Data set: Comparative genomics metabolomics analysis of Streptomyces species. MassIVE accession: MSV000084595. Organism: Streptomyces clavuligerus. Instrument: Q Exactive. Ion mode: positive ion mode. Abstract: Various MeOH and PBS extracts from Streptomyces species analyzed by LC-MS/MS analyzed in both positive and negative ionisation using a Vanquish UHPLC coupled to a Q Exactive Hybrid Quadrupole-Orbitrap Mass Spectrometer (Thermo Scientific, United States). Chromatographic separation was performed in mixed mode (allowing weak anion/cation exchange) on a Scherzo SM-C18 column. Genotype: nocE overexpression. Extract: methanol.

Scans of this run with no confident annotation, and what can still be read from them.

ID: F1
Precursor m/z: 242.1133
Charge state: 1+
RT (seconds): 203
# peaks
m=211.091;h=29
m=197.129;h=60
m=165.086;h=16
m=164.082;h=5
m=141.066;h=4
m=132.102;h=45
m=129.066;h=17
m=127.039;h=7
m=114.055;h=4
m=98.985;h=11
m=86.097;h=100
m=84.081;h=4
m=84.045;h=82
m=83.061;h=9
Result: Likely formula C10H15N3O4 ([M+H]+, ion C10H16N3O4+). A better scan would help confirm this.
Assigned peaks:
m/z 164.082 C8H10N3O+
m/z 141.066 C6H9N2O2+
m/z 132.102 C6H14NO2+
m/z 129.066 C5H9N2O2+
m/z 127.039 C6H7O3+
m/z 114.055 C5H8NO2+
m/z 86.097 C5H12N+
m/z 84.081 C5H10N+
m/z 84.045 C4H6NO+
m/z 83.061 C4H7N2+

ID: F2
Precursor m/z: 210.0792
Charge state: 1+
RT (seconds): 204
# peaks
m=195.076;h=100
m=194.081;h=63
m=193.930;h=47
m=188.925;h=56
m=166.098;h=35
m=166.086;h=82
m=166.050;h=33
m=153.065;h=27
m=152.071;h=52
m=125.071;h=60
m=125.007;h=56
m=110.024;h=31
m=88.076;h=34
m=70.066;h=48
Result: Tentative composition C7H16NO4S+. A better scan would help confirm this. Much of the strong signal is not assigned to this ion.

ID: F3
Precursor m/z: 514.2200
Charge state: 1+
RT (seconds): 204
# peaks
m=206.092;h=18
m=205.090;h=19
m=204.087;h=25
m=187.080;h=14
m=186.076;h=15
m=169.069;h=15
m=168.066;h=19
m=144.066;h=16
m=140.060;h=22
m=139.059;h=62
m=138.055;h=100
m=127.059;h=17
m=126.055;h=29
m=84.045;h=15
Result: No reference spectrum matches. Formula: undetermined. Fragments with one fitting formula: 168.066 C8H10NO3+, 144.066 C6H10NO3+, 138.055 C7H8NO2+, 126.055 C6H8NO2+, 84.045 C4H6NO+. Possible markers: 84.045 (glutamate or glutamine fragment).

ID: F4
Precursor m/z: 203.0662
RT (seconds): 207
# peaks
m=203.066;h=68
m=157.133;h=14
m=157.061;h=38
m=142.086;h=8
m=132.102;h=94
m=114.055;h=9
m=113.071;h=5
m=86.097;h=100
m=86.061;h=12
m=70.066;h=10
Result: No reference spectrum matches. Formula: undetermined. Neutral losses: CH2O2 to 157.061. Fragments with one fitting formula: 157.061 C6H9N2O3+, 114.055 C5H8NO2+, 113.071 C5H9N2O+, 86.061 C4H8NO+.

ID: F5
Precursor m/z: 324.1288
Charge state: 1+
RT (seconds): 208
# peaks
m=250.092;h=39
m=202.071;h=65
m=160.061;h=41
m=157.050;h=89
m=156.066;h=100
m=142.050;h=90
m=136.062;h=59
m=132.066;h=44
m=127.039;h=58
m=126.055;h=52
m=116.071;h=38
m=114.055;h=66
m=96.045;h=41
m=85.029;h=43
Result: Tentative composition C12H22NO9+.
Assigned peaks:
m/z 250.092 C9H16NO7+
m/z 202.071 C8H12NO5+
m/z 160.061 C6H10NO4+
m/z 157.050 C7H9O4+
m/z 156.066 C7H10NO3+
m/z 142.050 C6H8NO3+
m/z 132.066 C5H10NO3+
m/z 127.039 C6H7O3+
m/z 126.055 C6H8NO2+
m/z 116.071 C5H10NO2+
m/z 114.055 C5H8NO2+
m/z 96.045 C5H6NO+
m/z 85.029 C4H5O2+

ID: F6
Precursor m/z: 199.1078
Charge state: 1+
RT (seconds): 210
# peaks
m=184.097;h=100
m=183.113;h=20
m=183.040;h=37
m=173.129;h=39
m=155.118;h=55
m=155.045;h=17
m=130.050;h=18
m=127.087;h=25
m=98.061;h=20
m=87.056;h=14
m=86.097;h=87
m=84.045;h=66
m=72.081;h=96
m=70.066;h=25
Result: The ion is C9H15N2O3+.
Assigned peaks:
m/z 155.118 C8H15N2O+
m/z 155.045 C6H7N2O3+
m/z 130.050 C5H8NO3+
m/z 127.087 C6H11N2O+
m/z 98.061 C5H8NO+
m/z 87.056 C3H7N2O+
m/z 86.097 C5H12N+
m/z 84.045 C4H6NO+
m/z 72.081 C4H10N+
m/z 70.066 C4H8N+

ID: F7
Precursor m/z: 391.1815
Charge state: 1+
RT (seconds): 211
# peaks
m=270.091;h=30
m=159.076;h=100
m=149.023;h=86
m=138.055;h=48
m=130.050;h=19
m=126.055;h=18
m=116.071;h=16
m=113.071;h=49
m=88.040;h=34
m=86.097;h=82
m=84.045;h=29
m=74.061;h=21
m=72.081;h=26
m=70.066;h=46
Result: Likely formula C15H26N4O8 ([M+H]+, ion C15H27N4O8+). A better scan would help confirm this.
Assigned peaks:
m/z 159.076 C6H11N2O3+
m/z 149.023 C8H5O3+
m/z 138.055 C7H8NO2+
m/z 130.050 C5H8NO3+
m/z 126.055 C6H8NO2+
m/z 116.071 C5H10NO2+
m/z 113.071 C5H9N2O+
m/z 88.040 C3H6NO2+
m/z 86.097 C5H12N+
m/z 84.045 C4H6NO+
m/z 74.061 C3H8NO+
m/z 72.081 C4H10N+
m/z 70.066 C4H8N+

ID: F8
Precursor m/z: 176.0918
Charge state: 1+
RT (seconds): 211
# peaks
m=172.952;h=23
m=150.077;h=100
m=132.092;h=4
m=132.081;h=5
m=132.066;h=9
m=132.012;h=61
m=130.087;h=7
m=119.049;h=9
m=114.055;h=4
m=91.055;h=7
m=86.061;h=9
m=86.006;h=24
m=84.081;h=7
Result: Tentative composition C7H14NO4+. Much of the strong signal is not assigned to this ion.

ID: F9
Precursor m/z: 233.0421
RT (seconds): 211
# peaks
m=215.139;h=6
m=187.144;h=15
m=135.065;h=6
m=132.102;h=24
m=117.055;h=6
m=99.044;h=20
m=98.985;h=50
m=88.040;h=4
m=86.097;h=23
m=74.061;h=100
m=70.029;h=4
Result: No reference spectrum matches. Formula: undetermined. Fragments with one fitting formula: 135.065 C5H11O4+, 99.044 C5H7O2+, 74.061 C3H8NO+.

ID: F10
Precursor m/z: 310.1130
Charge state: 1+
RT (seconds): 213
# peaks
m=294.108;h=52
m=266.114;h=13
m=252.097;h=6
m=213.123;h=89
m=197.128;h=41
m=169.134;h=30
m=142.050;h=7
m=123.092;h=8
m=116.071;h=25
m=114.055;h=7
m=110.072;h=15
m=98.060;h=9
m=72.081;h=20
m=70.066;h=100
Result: The ion is C11H20NO9+. A better scan would help confirm this. Much of the strong signal is not assigned to this ion.

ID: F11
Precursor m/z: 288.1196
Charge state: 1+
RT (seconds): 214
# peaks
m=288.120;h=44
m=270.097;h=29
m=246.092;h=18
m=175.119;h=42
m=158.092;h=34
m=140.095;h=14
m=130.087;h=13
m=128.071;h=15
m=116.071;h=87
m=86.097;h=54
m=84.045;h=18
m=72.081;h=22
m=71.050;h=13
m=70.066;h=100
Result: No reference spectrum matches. Formula: undetermined. Fragments with one fitting formula: 158.092 C6H12N3O2+, 130.087 C6H12NO2+, 128.071 C6H10NO2+, 116.071 C5H10NO2+, 86.097 C5H12N+, 84.045 C4H6NO+. Possible markers: 86.097 (leucine or isoleucine immonium), 84.045 (glutamate or glutamine fragment).

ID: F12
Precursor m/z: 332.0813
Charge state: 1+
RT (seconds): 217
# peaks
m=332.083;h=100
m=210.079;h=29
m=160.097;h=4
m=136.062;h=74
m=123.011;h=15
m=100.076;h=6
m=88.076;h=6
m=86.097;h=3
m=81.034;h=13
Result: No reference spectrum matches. Ranked ion formulas (unconfirmed): C14H14N5O3S+, score 0.70. Top candidate: [M+H]+ of C14H13N5O3S. Under C14H14N5O3S+: fragments: 136.062 C5H6N5+, 123.011 C3H7O3S+, 81.034 C5H5O+.

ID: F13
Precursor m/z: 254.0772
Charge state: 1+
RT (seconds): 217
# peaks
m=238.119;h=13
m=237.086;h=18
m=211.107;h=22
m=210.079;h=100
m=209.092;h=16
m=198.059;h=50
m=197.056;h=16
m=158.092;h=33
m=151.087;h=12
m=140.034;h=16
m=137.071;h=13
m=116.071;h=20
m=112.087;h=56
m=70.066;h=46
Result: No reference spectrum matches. Formula: undetermined. Fragments with one fitting formula: 151.087 C8H11N2O+, 140.034 C6H6NO3+, 137.071 C7H9N2O+, 116.071 C5H10NO2+, 112.087 C5H10N3+.

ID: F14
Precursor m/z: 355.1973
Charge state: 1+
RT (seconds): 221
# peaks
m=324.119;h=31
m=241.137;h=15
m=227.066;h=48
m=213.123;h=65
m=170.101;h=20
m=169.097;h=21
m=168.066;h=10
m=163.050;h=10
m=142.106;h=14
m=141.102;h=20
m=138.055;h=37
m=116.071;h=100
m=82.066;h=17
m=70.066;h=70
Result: [M+H]+ of C16H26N4O5; a weak lead is Ala-Ala-Pro-Pro, CC(N)C(=O)NC(C)C(=O)N1CCCC1C(=O)N1CCCC1C(=O)O or something close to it. Class: Polypeptides.
Assigned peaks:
m/z 227.066 C9H11N2O5+
m/z 213.123 C10H17N2O3+
m/z 169.097 C8H13N2O2+
m/z 168.066 C8H10NO3+
m/z 163.050 C8H7N2O2+
m/z 141.102 C7H13N2O+
m/z 138.055 C7H8NO2+
m/z 116.071 C5H10NO2+
m/z 82.066 C5H8N+
m/z 70.066 C4H8N+
Candidates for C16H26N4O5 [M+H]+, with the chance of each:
Ala-Ala-Pro-Pro, CC(N)C(=O)NC(C)C(=O)N1CCCC1C(=O)N1CCCC1C(=O)O: 20%
CC(N)C(=O)N1CCCC1C(=O)NC(C)C(=O)N1CCCC1C(=O)O: 9%
something else: 71%

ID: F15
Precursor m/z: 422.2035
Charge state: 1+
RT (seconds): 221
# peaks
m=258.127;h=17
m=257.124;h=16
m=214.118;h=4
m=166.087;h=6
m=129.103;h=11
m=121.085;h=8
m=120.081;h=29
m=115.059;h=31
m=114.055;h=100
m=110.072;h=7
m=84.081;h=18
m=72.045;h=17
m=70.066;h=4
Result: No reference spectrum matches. Formula: undetermined. Fragments with one fitting formula: 166.087 C9H12NO2+, 129.103 C6H13N2O+, 120.081 C8H10N+, 114.055 C5H8NO2+, 84.081 C5H10N+. Possible markers: 120.081 (phenylalanine immonium), 84.081 (lysine or pipecolate immonium).

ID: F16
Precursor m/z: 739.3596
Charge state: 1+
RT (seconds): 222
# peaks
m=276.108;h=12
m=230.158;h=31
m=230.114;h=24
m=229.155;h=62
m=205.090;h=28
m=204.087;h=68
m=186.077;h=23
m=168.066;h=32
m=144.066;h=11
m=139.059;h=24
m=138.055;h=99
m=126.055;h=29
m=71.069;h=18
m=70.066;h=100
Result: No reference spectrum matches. Formula: undetermined. Fragments with one fitting formula: 168.066 C8H10NO3+, 144.066 C6H10NO3+, 138.055 C7H8NO2+, 126.055 C6H8NO2+.

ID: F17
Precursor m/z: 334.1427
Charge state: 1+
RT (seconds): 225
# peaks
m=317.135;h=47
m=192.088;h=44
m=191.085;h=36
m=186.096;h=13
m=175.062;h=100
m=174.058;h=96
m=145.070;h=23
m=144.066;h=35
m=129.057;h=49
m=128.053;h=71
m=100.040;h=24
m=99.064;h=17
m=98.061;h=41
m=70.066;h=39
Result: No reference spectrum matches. Formula: undetermined. Fragments with one fitting formula: 144.066 C6H10NO3+, 100.040 C4H6NO2+, 98.061 C5H8NO+.

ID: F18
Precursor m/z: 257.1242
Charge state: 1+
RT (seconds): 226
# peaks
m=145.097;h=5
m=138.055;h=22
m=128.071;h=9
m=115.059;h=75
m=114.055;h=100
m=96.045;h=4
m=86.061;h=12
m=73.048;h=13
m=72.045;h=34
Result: Tentative composition C10H17N4O4+.
Assigned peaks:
m/z 145.097 C6H13N2O2+
m/z 138.055 C7H8NO2+
m/z 128.071 C6H10NO2+
m/z 114.055 C5H8NO2+
m/z 96.045 C5H6NO+
m/z 86.061 C4H8NO+
m/z 72.045 C3H6NO+

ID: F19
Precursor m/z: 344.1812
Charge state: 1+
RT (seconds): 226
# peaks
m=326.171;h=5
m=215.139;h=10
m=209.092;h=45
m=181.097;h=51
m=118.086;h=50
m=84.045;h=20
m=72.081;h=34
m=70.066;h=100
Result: [M+H]+ of C15H25N3O6; a weak lead is Glu-Val-Pro, CC(C)C(NC(=O)C(N)CCC(=O)O)C(=O)N1CCCC1C(=O)O or something close to it.
Assigned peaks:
m/z 326.171 C15H24N3O5+
m/z 215.139 C10H19N2O3+
m/z 209.092 C10H13N2O3+
m/z 181.097 C9H13N2O2+
m/z 118.086 C5H12NO2+
m/z 84.045 C4H6NO+
m/z 72.081 C4H10N+
m/z 70.066 C4H8N+
Candidates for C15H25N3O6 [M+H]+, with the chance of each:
Glu-Pro-Val, CC(C)C(NC(=O)C1CCCN1C(=O)C(N)CCC(=O)O)C(=O)O: 25%
Glu-Val-Pro, CC(C)C(NC(=O)C(N)CCC(=O)O)C(=O)N1CCCC1C(=O)O: 12%
something else: 63%

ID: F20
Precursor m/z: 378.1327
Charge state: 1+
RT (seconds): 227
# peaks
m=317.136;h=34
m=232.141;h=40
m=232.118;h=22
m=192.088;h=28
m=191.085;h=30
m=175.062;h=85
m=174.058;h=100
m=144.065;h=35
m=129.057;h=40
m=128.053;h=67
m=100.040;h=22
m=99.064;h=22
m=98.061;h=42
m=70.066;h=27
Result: Tentative composition C14H24N3O7S+.
Assigned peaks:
m/z 317.136 C13H21N2O7+
m/z 232.118 C10H18NO5+
m/z 191.085 C7H15N2O2S+
m/z 174.058 C7H12NO2S+
m/z 144.065 C6H10NO3+
m/z 129.057 C9H7N+•
m/z 128.053 C6H10NS+
m/z 100.040 C4H6NO2+
m/z 98.061 C5H8NO+
m/z 70.066 C4H8N+

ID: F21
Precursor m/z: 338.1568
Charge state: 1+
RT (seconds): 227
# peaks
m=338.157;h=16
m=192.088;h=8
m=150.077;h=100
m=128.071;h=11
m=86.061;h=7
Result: Likely formula C13H19N7O4 ([M+H]+, ion C13H20N7O4+). Class: Purine nucleosides.
Assigned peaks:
m/z 338.157 C13H20N7O4+ (precursor)
m/z 192.088 C8H10N5O+
m/z 150.077 C6H8N5+
m/z 128.071 C6H10NO2+
m/z 86.061 C4H8NO+

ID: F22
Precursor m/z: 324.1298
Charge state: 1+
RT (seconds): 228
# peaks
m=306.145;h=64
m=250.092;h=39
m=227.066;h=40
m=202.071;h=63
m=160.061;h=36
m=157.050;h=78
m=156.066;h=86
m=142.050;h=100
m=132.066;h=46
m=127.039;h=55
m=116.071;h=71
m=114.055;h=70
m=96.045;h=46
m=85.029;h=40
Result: Tentative composition C12H22NO9+.
Assigned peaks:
m/z 250.092 C9H16NO7+
m/z 202.071 C8H12NO5+
m/z 160.061 C6H10NO4+
m/z 157.050 C7H9O4+
m/z 156.066 C7H10NO3+
m/z 142.050 C6H8NO3+
m/z 132.066 C5H10NO3+
m/z 127.039 C6H7O3+
m/z 116.071 C5H10NO2+
m/z 114.055 C5H8NO2+
m/z 96.045 C5H6NO+
m/z 85.029 C4H5O2+

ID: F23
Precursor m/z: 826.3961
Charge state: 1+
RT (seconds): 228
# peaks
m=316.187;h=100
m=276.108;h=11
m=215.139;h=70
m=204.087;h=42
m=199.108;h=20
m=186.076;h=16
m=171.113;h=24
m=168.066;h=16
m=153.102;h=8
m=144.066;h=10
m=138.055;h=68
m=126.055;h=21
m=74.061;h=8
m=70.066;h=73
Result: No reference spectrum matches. Formula: undetermined. Fragments with one fitting formula: 171.113 C8H15N2O2+, 168.066 C8H10NO3+, 153.102 C8H13N2O+, 144.066 C6H10NO3+, 138.055 C7H8NO2+, 126.055 C6H8NO2+.

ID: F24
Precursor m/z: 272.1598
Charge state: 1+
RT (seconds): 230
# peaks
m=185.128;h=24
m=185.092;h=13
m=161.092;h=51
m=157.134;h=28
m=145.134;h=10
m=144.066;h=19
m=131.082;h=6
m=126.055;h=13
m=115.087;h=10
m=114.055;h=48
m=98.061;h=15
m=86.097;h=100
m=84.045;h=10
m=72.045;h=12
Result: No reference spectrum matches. Ranked ion formulas (unconfirmed): C12H22N3O4+, score 0.11. Fragments with one fitting formula: 161.092 C6H13N2O3+, 157.134 C8H17N2O+, 145.134 C7H17N2O+, 144.066 C6H10NO3+, 131.082 C5H11N2O2+, 126.055 C6H8NO2+, 115.087 C5H11N2O+, 114.055 C5H8NO2+, 98.061 C5H8NO+, 86.097 C5H12N+, 84.045 C4H6NO+. Possible markers: 86.097 (leucine or isoleucine immonium).

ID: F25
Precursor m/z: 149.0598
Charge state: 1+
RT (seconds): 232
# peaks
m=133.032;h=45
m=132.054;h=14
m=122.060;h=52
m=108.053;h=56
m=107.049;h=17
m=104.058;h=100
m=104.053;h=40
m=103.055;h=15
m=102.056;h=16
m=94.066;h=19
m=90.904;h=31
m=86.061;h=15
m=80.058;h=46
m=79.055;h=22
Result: Likely formula C9H8O2 ([M+H]+, ion C9H9O2+). Much of the strong signal is not assigned to this ion.

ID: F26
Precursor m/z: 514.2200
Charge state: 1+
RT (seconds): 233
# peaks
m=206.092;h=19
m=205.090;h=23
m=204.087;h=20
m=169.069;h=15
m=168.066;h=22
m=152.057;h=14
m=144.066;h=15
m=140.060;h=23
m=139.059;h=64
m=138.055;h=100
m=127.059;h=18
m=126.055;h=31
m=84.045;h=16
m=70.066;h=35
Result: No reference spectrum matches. Formula: undetermined. Fragments with one fitting formula: 168.066 C8H10NO3+, 144.066 C6H10NO3+, 138.055 C7H8NO2+, 126.055 C6H8NO2+, 84.045 C4H6NO+. Possible markers: 84.045 (glutamate or glutamine fragment).

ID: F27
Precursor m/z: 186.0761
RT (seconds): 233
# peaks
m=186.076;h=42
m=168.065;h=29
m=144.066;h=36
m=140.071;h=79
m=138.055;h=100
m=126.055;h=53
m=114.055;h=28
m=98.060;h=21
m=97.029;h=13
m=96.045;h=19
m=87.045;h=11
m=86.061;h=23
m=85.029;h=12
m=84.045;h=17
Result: The ion is C8H12NO4+. A better scan would help confirm this.
Assigned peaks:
m/z 186.076 C8H12NO4+ (precursor)
m/z 168.065 C8H10NO3+
m/z 144.066 C6H10NO3+
m/z 140.071 C7H10NO2+
m/z 138.055 C7H8NO2+
m/z 126.055 C6H8NO2+
m/z 114.055 C5H8NO2+
m/z 98.060 C5H8NO+
m/z 97.029 C5H5O2+
m/z 96.045 C5H6NO+
m/z 87.045 C4H7O2+
m/z 86.061 C4H8NO+
m/z 85.029 C4H5O2+
m/z 84.045 C4H6NO+

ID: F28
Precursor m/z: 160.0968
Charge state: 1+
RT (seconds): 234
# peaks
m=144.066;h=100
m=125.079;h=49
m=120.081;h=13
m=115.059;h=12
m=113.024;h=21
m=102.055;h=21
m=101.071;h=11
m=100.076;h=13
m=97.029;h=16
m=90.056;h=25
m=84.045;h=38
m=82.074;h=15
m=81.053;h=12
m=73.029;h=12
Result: Likely formula C7H13NO3 ([M+H]+, ion C7H14NO3+).
Assigned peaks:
m/z 144.066 C6H10NO3+
m/z 102.055 C4H8NO2+
m/z 100.076 C5H10NO+
m/z 97.029 C5H5O2+
m/z 90.056 C3H8NO2+
m/z 84.045 C4H6NO+
m/z 73.029 C3H5O2+

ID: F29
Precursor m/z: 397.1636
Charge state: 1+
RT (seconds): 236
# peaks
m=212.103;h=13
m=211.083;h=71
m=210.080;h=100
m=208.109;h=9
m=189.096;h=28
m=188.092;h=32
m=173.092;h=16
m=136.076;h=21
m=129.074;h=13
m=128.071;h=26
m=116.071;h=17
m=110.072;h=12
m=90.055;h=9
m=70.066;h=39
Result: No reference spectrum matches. Formula: undetermined. Fragments with one fitting formula: 173.092 C7H13N2O3+, 136.076 C8H10NO+, 128.071 C6H10NO2+, 116.071 C5H10NO2+, 110.072 C5H8N3+, 90.055 C3H8NO2+. Possible markers: 136.076 (tyrosine immonium).
